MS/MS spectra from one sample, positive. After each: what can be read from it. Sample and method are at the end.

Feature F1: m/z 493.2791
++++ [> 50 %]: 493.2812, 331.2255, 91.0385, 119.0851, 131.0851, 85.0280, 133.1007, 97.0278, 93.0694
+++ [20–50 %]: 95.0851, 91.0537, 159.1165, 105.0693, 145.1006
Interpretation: Precursor loses C6H10O5 to 331.2255. Formula candidates: C27H41O8+ (100% of fragment height). Assuming C27H41O8+: fragment formulas: 331.2255 C21H31O3+, 159.1165 C12H15+, 145.1006 C11H13+, 133.1007 C10H13+, 131.0851 C10H11+, 119.0851 C9H11+, 105.0693 C8H9+, 97.0278 C5H5O2+, 95.0851 C7H11+, 93.0694 C7H9+, 91.0537 C7H7+, 91.0385 C3H7O3+, 85.0280 C4H5O2+. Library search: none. Retention 517 s.

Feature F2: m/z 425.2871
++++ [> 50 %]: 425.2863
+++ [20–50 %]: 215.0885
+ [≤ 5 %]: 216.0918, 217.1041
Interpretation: Ion C22H42NaO6+, likely [M+Na]+ of C22H42O6; structure open. Retention 520 s.
Assigned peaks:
  215.0885 = C8H16NaO5+
  217.1041 = C8H18NaO5+
  425.2863 = C22H42NaO6+ precursor

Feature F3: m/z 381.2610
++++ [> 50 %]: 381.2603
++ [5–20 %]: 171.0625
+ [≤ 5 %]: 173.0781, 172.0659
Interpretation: Best ion formula, uncertain: C20H38NaO5+. Retention 521 s.
Assigned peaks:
  171.0625 = C6H12NaO4+
  173.0781 = C6H14NaO4+
  381.2603 = C20H38NaO5+ precursor

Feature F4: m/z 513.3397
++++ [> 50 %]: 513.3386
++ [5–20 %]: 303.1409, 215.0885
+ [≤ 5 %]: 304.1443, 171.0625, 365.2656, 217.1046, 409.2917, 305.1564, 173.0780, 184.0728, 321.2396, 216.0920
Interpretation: Ion C26H50NaO8+, likely [M+Na]+ of C26H50O8; structure open. Retention 522 s.
Assigned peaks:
  171.0625 = C6H12NaO4+
  215.0885 = C8H16NaO5+
  217.1046 = C8H18NaO5+
  303.1409 = C12H24NaO7+
  305.1564 = C12H26NaO7+
  365.2656 = C20H38NaO4+
  409.2917 = C22H42NaO5+
  513.3386 = C26H50NaO8+ precursor

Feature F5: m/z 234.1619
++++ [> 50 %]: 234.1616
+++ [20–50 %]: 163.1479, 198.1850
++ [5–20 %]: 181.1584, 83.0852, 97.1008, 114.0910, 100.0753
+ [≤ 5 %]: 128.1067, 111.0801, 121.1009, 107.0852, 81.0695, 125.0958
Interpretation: Best ion formula, uncertain: C12H25ClNO+. Retention 522 s.
Assigned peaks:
  81.0695 = C6H9+
  83.0852 = C6H11+
  97.1008 = C7H13+
  100.0753 = C5H10NO+
  107.0852 = C8H11+
  111.0801 = C7H11O+
  114.0910 = C6H12NO+
  121.1009 = C9H13+
  125.0958 = C8H13O+
  128.1067 = C7H14NO+
  198.1850 = C12H24NO+
  234.1616 = C12H25ClNO+ precursor

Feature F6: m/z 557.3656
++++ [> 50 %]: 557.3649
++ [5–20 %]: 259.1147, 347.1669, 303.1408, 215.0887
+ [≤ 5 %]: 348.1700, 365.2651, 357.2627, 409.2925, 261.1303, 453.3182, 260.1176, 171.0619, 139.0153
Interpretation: Best ion formula, uncertain: C28H54NaO9+. Retention 525 s.
Assigned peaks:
  171.0619 = C6H12NaO4+
  215.0887 = C8H16NaO5+
  259.1147 = C10H20NaO6+
  261.1303 = C10H22NaO6+
  303.1408 = C12H24NaO7+
  347.1669 = C14H28NaO8+
  357.2627 = C20H37O5+
  365.2651 = C20H38NaO4+
  557.3649 = C28H54NaO9+ precursor

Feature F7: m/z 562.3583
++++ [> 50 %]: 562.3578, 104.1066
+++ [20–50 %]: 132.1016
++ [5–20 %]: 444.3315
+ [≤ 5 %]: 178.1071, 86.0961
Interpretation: Formula candidates: C28H52NO10+ (85% of fragment height). Assuming C28H52NO10+: fragments: 444.3315 C24H46NO6+, 178.1071 C7H16NO4+. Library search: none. Retention 527 s.

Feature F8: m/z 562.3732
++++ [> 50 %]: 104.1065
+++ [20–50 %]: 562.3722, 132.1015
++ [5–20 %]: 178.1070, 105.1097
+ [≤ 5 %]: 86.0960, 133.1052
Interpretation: [M+H]+ of C32H51NO7; a weak lead is LDGCC 22:6, CCC=CCC=CCC=CCC=CCC=CCC=CCCC(=O)OCC(O)COC(OCC[N+](C)(C)C)C(=O)[O-] or something close to it. Retention 531 s.
Assigned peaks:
  104.1065 = C5H14NO+
  132.1015 = C6H14NO2+
  178.1070 = C7H16NO4+
  562.3722 = C32H52NO7+ precursor
Structure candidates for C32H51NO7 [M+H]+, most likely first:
  0.65 LDGCC 22:6, CCC=CCC=CCC=CCC=CCC=CCC=CCCC(=O)OCC(O)COC(OCC[N+](C)(C)C)C(=O)[O-]
  0.03 CCC=CCC=CCC=CCC=CCC=CCC=CCCC(=O)OC(CO)COC(OCC[N+](C)(C)C)C(=O)[O-] (in silico)
  0.32 other

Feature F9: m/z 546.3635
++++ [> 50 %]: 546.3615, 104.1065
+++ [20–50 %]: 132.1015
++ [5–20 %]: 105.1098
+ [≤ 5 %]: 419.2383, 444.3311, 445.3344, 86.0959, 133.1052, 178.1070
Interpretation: Formula candidates: C28H52NO9+ (72% of fragment height). Assuming C28H52NO9+: main product ions: 444.3311 C24H46NO6+, 132.1015 C6H14NO2+, 104.1065 C5H14NO+, 86.0959 C5H12N+. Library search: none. Retention 537 s.

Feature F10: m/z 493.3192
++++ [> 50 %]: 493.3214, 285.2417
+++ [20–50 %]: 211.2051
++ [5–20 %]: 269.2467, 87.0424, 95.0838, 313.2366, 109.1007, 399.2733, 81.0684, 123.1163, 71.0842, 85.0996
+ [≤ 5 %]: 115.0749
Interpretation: Fragments with one fitting formula: 123.1163 C9H15+, 115.0749 C6H11O2+, 109.1007 C8H13+. Formula candidates: C25H49O7S+ (71% of fragment height). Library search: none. Retention 538 s.

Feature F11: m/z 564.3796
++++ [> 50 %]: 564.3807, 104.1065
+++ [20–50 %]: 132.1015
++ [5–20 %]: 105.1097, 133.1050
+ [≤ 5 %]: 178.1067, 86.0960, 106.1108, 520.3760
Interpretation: Fragments with one fitting formula: 132.1015 C6H14NO2+, 104.1065 C5H14NO+. Commonly read as 104.1065 (choline), though other structures fit. Formula candidates: C34H50N3O4+ (64% of fragment height). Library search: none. Retention 539 s.

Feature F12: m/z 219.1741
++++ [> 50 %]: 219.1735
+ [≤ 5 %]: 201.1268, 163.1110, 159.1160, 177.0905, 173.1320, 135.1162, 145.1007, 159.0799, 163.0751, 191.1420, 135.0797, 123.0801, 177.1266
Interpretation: Ion formula C15H23O+; adduct and structure open. Retention 549 s.
Assigned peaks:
  123.0801 = C8H11O+
  135.0797 = C9H11O+
  135.1162 = C10H15+
  145.1007 = C11H13+
  159.1160 = C12H15+
  163.1110 = C11H15O+
  173.1320 = C13H17+
  177.1266 = C12H17O+
  191.1420 = C13H19O+
  219.1735 = C15H23O+ precursor

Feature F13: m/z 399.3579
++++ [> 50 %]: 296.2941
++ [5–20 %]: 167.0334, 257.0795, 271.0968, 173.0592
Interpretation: Likely pendecamaine, CCCCCCCCCCCCCCCC(=O)NCCC[N+](C)(C)CC(=O)[O-] or a close isomer (C23H46N2O3, [M+H]+). Class: Carboxylic acids and derivatives. Retention 550 s.
Assigned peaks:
  296.2941 = C19H38NO+
Structure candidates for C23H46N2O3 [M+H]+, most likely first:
  0.79 pendecamaine, CCCCCCCCCCCCCCCC(=O)NCCC[N+](C)(C)CC(=O)[O-]
  0.21 other

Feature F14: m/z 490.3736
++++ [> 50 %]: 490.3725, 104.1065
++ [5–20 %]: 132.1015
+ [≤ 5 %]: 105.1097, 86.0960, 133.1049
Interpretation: Likely LDGCC 16:0, CCCCCCCCCCCCCCCC(=O)OCC(O)COC(OCC[N+](C)(C)C)C(=O)[O-] or a close isomer (C26H51NO7, [M+H]+). Retention 551 s.
Assigned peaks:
  104.1065 = C5H14NO+
  132.1015 = C6H14NO2+
  490.3725 = C26H52NO7+ precursor
Structure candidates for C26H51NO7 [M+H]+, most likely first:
  0.84 LDGCC 16:0, CCCCCCCCCCCCCCCC(=O)OCC(O)COC(OCC[N+](C)(C)C)C(=O)[O-]
  0.16 other

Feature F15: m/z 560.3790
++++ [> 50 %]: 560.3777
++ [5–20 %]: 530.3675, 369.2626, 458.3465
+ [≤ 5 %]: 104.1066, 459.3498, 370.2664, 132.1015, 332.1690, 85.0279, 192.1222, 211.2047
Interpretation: Precursor loses CH2O to 530.3675. Formula candidates: C29H54NO9+ (84% of fragment height). Assuming C29H54NO9+: assigned ions: 530.3675 C28H52NO8+, 458.3465 C25H48NO6+, 369.2626 C21H37O5+, 332.1690 C15H26NO7+, 211.2047 C14H27O+, 192.1222 C8H18NO4+, 132.1015 C6H14NO2+, 104.1066 C5H14NO+, 85.0279 C4H5O2+. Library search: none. Retention 552 s.

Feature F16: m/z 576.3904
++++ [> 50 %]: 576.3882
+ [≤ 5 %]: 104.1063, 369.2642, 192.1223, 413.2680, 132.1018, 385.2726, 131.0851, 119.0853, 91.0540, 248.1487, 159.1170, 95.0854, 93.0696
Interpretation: Best ion formula, uncertain: C33H54NO7+. Retention 554 s.
Assigned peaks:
  91.0540 = C7H7+
  93.0696 = C7H9+
  95.0854 = C7H11+
  104.1063 = C5H14NO+
  119.0853 = C9H11+
  131.0851 = C10H11+
  132.1018 = C6H14NO2+
  159.1170 = C12H15+
  192.1223 = C8H18NO4+
  248.1487 = C11H22NO5+
  369.2642 = C24H35NO2+•
  385.2726 = C25H37O3+
  413.2680 = C26H37O4+
  576.3882 = C33H54NO7+ precursor

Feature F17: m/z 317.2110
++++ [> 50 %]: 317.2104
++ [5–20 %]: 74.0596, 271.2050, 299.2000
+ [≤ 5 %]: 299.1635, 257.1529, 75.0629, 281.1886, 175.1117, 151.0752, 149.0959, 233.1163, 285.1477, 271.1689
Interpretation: Ion C20H29O3+, likely [M+H]+ of C20H28O3; structure open. Retention 554 s.
Assigned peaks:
  149.0959 = C10H13O+
  151.0752 = C9H11O2+
  175.1117 = C12H15O+
  233.1163 = C14H17O3+
  257.1529 = C17H21O2+
  271.1689 = C18H23O2+
  271.2050 = C19H27O+
  281.1886 = C20H25O+
  299.2000 = C20H27O2+
  317.2104 = C20H29O3+ precursor
Structure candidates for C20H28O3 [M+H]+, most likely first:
  0.19 Pisiferic acid, CC(C)c1cc2c(cc1O)C1(C(=O)O)CCCC(C)(C)C1CC2
  0.05 7-oxo-13-epi-pimara-8,15-dien-18-oic acid, C=CC1(C)CCC2=C(C1)C(=O)CC1C(C)(C(=O)O)CCCC21C
  0.76 other

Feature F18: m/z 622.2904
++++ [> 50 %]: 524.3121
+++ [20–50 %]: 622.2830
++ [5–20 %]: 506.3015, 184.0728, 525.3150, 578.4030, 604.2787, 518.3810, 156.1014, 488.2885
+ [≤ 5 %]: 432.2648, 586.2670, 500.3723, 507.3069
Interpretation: Precursor loses H3PO4 to 524.3121. Fragments with one fitting formula: 156.1014 C8H14NO2+. Formula: undetermined. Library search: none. Retention 557 s.

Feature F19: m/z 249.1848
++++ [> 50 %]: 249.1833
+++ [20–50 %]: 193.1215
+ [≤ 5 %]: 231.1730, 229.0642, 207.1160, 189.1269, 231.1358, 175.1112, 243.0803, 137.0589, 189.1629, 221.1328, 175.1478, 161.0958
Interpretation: Ion formula C16H25O2+; adduct and structure open. This scan alone may not settle the call. Retention 566 s.
Assigned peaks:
  137.0589 = C8H9O2+
  161.0958 = C11H13O+
  175.1112 = C12H15O+
  175.1478 = C13H19+
  189.1269 = C13H17O+
  189.1629 = C14H21+
  193.1215 = C12H17O2+
  231.1730 = C16H23O+
  249.1833 = C16H25O2+ precursor

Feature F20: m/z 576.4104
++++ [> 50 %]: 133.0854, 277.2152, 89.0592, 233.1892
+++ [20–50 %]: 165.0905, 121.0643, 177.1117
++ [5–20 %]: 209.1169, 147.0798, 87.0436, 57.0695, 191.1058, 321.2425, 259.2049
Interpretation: Tentatively Anapoe-X-114, CC(C)(C)CC(C)(C)c1ccc(OCCOCCOCCOCCOCCOCCOCCOCCO)cc1 (C30H54O9, [M+NH4]+). Retention 572 s.
Assigned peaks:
  57.0695 = C4H9+
  87.0436 = C4H7O2+
  89.0592 = C4H9O2+
  121.0643 = C8H9O+
  133.0854 = C6H13O3+
  147.0798 = C10H11O+
  165.0905 = C10H13O2+
  177.1117 = C8H17O4+
  191.1058 = C12H15O2+
  209.1169 = C12H17O3+
  233.1892 = C16H25O+
  259.2049 = C18H27O+
  277.2152 = C18H29O2+
Structure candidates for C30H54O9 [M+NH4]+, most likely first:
  0.52 Anapoe-X-114, CC(C)(C)CC(C)(C)c1ccc(OCCOCCOCCOCCOCCOCCOCCOCCO)cc1
  0.11 CCCCCCCCc1ccc(OCCOCCOCCOCCOCCOCCOCCOCCO)cc1
  0.37 other

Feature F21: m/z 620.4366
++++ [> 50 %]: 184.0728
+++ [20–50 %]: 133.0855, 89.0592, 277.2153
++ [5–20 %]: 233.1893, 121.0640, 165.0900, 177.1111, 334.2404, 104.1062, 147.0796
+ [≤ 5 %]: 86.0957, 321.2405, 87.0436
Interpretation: Fragments with one fitting formula: 133.0855 C6H13O3+, 121.0640 C8H9O+, 104.1062 C5H14NO+, 89.0592 C4H9O2+. Commonly read as 133.0855 (polyethylene glycol unit), 89.0592 (polyethylene glycol unit), though other structures fit. Formula: undetermined. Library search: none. Retention 572 s.

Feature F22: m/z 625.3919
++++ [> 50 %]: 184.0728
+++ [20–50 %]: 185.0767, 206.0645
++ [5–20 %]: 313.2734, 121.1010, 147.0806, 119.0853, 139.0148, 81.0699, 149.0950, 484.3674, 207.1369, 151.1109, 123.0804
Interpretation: Fragments with one fitting formula: 151.1109 C10H15O+, 149.0950 C10H13O+, 123.0804 C8H11O+, 121.1010 C9H13+, 119.0853 C9H11+, 81.0699 C6H9+. Formula: undetermined. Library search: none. Retention 572 s.

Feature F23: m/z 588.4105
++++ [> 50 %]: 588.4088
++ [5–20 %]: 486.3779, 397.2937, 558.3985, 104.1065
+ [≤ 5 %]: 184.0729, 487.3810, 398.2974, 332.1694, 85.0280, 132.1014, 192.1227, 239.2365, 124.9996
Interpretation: Precursor loses CH2O to 558.3985. Fragments with one fitting formula: 132.1014 C6H14NO2+, 104.1065 C5H14NO+, 85.0280 C4H5O2+. Commonly read as 104.1065 (choline), though other structures fit. Formula: undetermined. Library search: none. Retention 576 s.

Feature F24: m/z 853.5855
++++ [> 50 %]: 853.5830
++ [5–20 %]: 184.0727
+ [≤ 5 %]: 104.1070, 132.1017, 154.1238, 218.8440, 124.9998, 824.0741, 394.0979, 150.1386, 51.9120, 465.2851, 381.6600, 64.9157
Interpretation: Fragments with one fitting formula: 132.1017 C6H14NO2+, 104.1070 C5H14NO+. Commonly read as 104.1070 (choline), though other structures fit. Formula: undetermined. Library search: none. Retention 577 s.

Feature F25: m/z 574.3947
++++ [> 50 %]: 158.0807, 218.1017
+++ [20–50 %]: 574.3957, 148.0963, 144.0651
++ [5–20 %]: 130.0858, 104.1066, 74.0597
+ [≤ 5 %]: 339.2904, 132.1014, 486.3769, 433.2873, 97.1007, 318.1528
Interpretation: Formula candidates: C30H56NO9+ (91% of fragment height). Assuming C30H56NO9+: peaks explained: 486.3769 C27H52NO6+, 218.1017 C9H16NO5+, 158.0807 C7H12NO3+. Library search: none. Retention 577 s.

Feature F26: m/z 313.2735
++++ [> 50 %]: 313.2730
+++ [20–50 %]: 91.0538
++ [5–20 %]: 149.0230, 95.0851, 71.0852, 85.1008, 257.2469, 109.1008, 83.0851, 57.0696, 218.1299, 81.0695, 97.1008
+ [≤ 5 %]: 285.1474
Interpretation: A weak lead: MG 16:0, C19H38O4, [M+H-H2O]+. Retention 579 s.
Assigned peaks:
  57.0696 = C4H9+
  71.0852 = C5H11+
  81.0695 = C6H9+
  83.0851 = C6H11+
  85.1008 = C6H13+
  91.0538 = C7H7+
  95.0851 = C7H11+
  97.1008 = C7H13+
  109.1008 = C8H13+
  257.2469 = C16H33O2+
  313.2730 = C19H37O3+ precursor

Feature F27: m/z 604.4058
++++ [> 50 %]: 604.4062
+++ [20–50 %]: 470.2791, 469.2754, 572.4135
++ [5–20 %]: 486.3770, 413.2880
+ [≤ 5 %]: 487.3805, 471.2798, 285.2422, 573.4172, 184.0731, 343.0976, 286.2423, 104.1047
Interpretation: Best ion formula, uncertain: C31H58NO10+. This scan alone may not settle the call. Retention 580 s.

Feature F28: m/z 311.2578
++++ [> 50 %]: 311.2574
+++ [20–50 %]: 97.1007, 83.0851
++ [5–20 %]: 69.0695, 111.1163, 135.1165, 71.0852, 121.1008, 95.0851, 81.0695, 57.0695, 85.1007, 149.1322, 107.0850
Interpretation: Ion C19H35O3+, likely [M+H-H2O]+ of C19H36O4; structure open. Class: Glycerolipids. Retention 582 s.
Assigned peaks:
  57.0695 = C4H9+
  69.0695 = C5H9+
  71.0852 = C5H11+
  81.0695 = C6H9+
  83.0851 = C6H11+
  85.1007 = C6H13+
  95.0851 = C7H11+
  97.1007 = C7H13+
  107.0850 = C8H11+
  111.1163 = C8H15+
  121.1008 = C9H13+
  135.1165 = C10H15+
  149.1322 = C11H17+
  311.2574 = C19H35O3+ precursor

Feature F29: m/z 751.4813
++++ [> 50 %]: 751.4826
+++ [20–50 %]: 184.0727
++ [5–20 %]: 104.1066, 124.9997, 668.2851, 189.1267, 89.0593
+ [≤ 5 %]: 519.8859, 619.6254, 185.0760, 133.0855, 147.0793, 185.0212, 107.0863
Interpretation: Fragments with one fitting formula: 133.0855 C6H13O3+, 104.1066 C5H14NO+, 89.0593 C4H9O2+. Commonly read as 104.1066 (choline), though other structures fit. Formula: undetermined. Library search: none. Retention 584 s.

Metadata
Source given for the study: environmental samples
Mass spectrometer: LTQ Orbitrap Elite
Sample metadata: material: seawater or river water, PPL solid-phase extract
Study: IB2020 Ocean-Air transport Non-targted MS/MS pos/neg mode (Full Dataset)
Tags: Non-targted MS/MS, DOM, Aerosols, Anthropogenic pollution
